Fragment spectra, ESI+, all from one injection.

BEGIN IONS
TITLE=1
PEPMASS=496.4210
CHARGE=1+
66.9143 21
67.9803 20
88.1121 36
89.0596 100
113.0187 19
133.0857 73
251.1327 22
283.1748 40 C12H27O7+
401.1112 24
469.7331 20
END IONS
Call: Ion formula probably C26H58NO7+. A better scan would help confirm this. tR 18.1 min. Energy setting: 30.

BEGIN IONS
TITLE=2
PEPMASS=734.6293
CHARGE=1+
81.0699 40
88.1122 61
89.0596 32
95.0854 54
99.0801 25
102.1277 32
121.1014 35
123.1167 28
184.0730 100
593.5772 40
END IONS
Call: Fragments with one fitting formula: 123.1167 C9H15+, 121.1014 C9H13+, 102.1277 C6H16N+, 99.0801 C6H11O+, 95.0854 C7H11+, 89.0596 C4H9O2+, 88.1122 C5H14N+, 81.0699 C6H9+. tR 18.1 min. Energy setting: 30.

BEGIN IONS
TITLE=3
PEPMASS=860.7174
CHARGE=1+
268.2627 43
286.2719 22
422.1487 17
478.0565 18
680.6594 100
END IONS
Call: Ion formula probably C49H98NO10+. tR 18.1 min. Energy setting: 30.

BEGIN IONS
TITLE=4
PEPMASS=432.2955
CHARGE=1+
53.9367 17
59.0603 37
74.0964 23 C4H12N+
88.1117 100 C5H14N+
265.1210 16
END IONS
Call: Ion formula probably C22H42NO7+. A better scan would help confirm this. The spectrum may be mixed. tR 18.1 min. Energy setting: 30.

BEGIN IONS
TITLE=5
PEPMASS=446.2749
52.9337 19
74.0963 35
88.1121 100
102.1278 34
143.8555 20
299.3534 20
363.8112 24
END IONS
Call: Fragments with one fitting formula: 102.1278 C6H16N+, 88.1121 C5H14N+, 74.0963 C4H12N+. Ranked ion formulas (unconfirmed): C22H40NO8+ (score 0.53, explains 54%). The spectrum may be mixed. tR 18.1 min. Energy setting: 30.

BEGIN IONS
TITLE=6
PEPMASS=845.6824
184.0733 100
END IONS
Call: Lipid PC 40:1 (C48H94NO8P, [M+H]+); chains and positions are not fixed. What was isolated is the M+1 isotope of that ion. The spectrum may be mixed. tR 18.0 min. Energy setting: 30.

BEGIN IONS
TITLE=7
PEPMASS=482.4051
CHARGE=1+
89.0596 100
133.0852 85
177.1124 26
283.1750 56 C12H27O7+
397.0187 12
END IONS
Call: Tentatively CCCCCCCCCCCCCOCCOCCOCCOCCOCCOCCO or a related isomer (C25H52O7, [M+NH4]+). Class: Organooxygen compounds. tR 18.1 min. Energy setting: 30.
Chance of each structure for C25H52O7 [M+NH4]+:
CCCCCCCCCCCCCOCCOCCOCCOCCOCCOCCO 0.45
other 0.55

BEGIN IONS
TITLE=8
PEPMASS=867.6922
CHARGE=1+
96.0321 6
106.1191 6
146.9822 16 C2H5NaO4P+
184.0736 8
392.2294 6
684.6256 100
685.6270 12
808.6201 76
809.6144 7 C44H87N2NaO7P+
867.6823 23 C48H97N2NaO7P+ precursor
END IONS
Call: Probably SM 43:1;O3, C48H97N2O7P, as [M+Na]+. tR 18.1 min. Energy setting: 30.

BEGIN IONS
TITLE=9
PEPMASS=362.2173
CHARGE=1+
61.8851 73
97.0643 100 C6H9O+
99.0434 89 C5H7O2+
123.0815 71
END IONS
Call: Ion formula probably C17H32NO7+. tR 18.1 min. Energy setting: 30.
Chance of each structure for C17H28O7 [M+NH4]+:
[6-oxo-6-(2-prop-2-enoyloxyethoxy)hexyl] 6-hydroxyhexanoate, C=CC(=O)OCCOC(=O)CCCCCOC(=O)CCCCCO 0.44
other 0.56

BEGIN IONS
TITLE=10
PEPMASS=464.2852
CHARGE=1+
74.0963 100 C4H12N+
88.1121 35 C5H14N+
102.1273 17 C6H16N+
200.9594 15
END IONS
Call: Ion formula probably C22H42NO9+. Another ion of the same compound would help confirm this. The spectrum may be mixed. tR 18.0 min. Energy setting: 30.

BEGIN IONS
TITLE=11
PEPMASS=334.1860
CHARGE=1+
52.9244 61
97.0646 100 C6H9O+
113.0592 67 C6H9O2+
176.9330 57
END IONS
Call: C15H28NO7+; most likely C15H24O7 as [M+NH4]+. No structure assigned. A better scan would help confirm this. tR 18.1 min. Energy setting: 30.

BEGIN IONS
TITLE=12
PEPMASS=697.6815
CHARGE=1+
88.1120 20 C5H14N+
195.0114 7
214.8796 8
238.2536 19
250.2524 100 C17H32N+
268.2652 10
323.7459 8
372.2911 8
616.5997 22 C41H78NO2+
634.6187 15
END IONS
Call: C43H89N2O4+; most likely C43H85NO4 as [M+NH4]+. No structure assigned. A better scan would help confirm this. tR 18.1 min. Energy setting: 30.

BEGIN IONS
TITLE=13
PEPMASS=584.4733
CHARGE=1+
85.1192 19
88.1123 29
89.0598 100 C4H9O2+
108.8893 21
133.0859 82 C6H13O3+
483.2440 18
END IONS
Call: Ion formula probably C30H66NO9+. tR 18.1 min. Energy setting: 30.

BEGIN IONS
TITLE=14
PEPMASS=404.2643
67.9777 19
88.1118 100 C5H14N+
115.8809 22
162.8447 21
346.1201 22
END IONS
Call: Ion formula probably C20H38NO7+. A better scan would help confirm this. tR 18.1 min. Energy setting: 30.

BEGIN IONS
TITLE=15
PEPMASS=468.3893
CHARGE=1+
89.0594 78
102.1274 24
133.0859 100
137.0432 26 C4H9O5+
283.1744 39 C12H27O7+
END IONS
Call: Ion formula probably C24H54NO7+. tR 18.1 min. Energy setting: 30.

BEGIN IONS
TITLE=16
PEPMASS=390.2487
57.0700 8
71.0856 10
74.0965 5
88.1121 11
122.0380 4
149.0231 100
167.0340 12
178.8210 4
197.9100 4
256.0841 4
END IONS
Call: Fragments with one fitting formula: 88.1121 C5H14N+, 71.0856 C5H11+, 57.0700 C4H9+. tR 18.1 min. Energy setting: 30.

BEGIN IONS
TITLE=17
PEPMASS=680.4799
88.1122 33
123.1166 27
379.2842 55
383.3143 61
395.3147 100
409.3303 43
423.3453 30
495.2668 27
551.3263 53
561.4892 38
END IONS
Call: Ion formula C42H67NO4P+; adduct and structure open. Another ion of the same compound would help confirm this. The spectrum may be mixed. tR 18.1 min. Energy setting: 30.

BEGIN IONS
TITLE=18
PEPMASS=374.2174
59.0601 47
74.0965 32 C4H12N+
88.1120 100 C5H14N+
267.0841 31
END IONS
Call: Ion formula probably C18H32NO7+. A better scan would help confirm this. The spectrum may be mixed. tR 18.0 min. Energy setting: 30.

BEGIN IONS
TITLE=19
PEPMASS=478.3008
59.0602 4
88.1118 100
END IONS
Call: Fragments with one fitting formula: 88.1118 C5H14N+. Ranked ion formulas (unconfirmed): C23H44NO9+ (score 0.73, explains 65%). The spectrum may be mixed. tR 18.1 min. Energy setting: 30.

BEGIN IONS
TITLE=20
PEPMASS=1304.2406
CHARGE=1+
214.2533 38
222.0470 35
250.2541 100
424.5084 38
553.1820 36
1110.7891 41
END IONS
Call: Ion formula C82H163N2O8+; adduct and structure open. A better scan would help confirm this. tR 18.1 min. Energy setting: 30.

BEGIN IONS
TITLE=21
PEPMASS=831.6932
122.1003 5
128.1611 7
184.0731 100 C5H15NO4P+
662.6359 12
689.3549 6
END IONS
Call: A weak lead: SM 42:1;O3, C47H95N2O7P, [M+H]+. The spectrum may be mixed. tR 18.1 min. Energy setting: 30.

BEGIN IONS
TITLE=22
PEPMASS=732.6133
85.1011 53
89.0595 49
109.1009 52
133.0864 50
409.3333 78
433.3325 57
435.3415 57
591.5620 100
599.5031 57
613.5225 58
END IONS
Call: Ion formula probably C45H82NO6+. A better scan would help confirm this. tR 18.1 min. Energy setting: 30.

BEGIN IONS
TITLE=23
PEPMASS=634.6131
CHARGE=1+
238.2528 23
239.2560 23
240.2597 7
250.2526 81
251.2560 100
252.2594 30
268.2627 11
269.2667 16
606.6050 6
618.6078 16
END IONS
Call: Ion formula C41H80NO3+; adduct and structure open. Some main peaks are unassigned, so the spectrum may be mixed. tR 18.1 min. Energy setting: 30.

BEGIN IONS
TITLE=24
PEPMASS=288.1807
88.0757 43 C4H10NO+
106.0859 100 C4H12NO2+
215.1653 8
227.1999 20
END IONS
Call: Ion formula probably C14H26NO5+. A better scan would help confirm this. The spectrum may be mixed. tR 18.1 min. Energy setting: 30.

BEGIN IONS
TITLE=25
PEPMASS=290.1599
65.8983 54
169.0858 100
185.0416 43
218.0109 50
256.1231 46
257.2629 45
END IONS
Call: Ion formula probably C13H24NO6+. A better scan would help confirm this. Some main peaks are unassigned, so the spectrum may be mixed. The spectrum may be mixed. tR 18.1 min. Energy setting: 30.

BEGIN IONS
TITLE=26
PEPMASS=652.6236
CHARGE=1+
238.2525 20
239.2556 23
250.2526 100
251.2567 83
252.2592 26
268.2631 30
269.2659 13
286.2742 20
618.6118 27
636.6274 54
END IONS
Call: Lipid Cer 41:1;O3 (C41H81NO4, [M+H]+); chains and positions are not fixed. tR 18.1 min. Energy setting: 30.

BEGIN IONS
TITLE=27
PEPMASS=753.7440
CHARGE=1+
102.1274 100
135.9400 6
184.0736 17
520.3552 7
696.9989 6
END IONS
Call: Fragments with one fitting formula: 102.1274 C6H16N+. Ranked ion formulas (unconfirmed): C47H97N2O4+ (score 0.13, explains 46%). tR 18.1 min. Energy setting: 30.

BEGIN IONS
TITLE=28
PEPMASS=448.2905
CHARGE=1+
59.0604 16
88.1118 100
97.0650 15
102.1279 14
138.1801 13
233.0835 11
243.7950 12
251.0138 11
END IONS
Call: Fragments with one fitting formula: 102.1279 C6H16N+, 97.0650 C6H9O+, 88.1118 C5H14N+, 59.0604 C2H7N2+. tR 18.1 min. Energy setting: 30.

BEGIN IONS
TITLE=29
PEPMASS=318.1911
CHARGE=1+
55.9852 59
97.0644 87 C6H9O+
157.0854 100 C8H13O3+
197.1216 56
END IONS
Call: Ion formula probably C15H28NO6+. A better scan would help confirm this. tR 18.0 min. Energy setting: 30.

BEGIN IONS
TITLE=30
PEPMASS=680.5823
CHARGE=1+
88.1120 41
95.0856 28 C7H11+
135.1165 23 C10H15+
268.2638 19 C17H34NO+
379.2867 18
381.2996 49 C23H41O4+
395.3154 100 C24H43O4+
409.3279 29
495.2676 19
607.3953 29
END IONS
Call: Ion formula probably C41H78NO6+. Class: Glycerolipids. tR 18.0 min. Energy setting: 30.

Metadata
Sample origin: Caenorhabditis elegans
MS platform: Thermo Orbitrap ID-X Tribrid
Time: day 1 adult
Medium: NGM plates with OP50, 51 mM NaCl
Material: whole worms (day 1 adults)
Method: positive mode lipidomics, C18
Genotype: wild type
Sample metadata: sample source: C.Elegans tissue
Dataset: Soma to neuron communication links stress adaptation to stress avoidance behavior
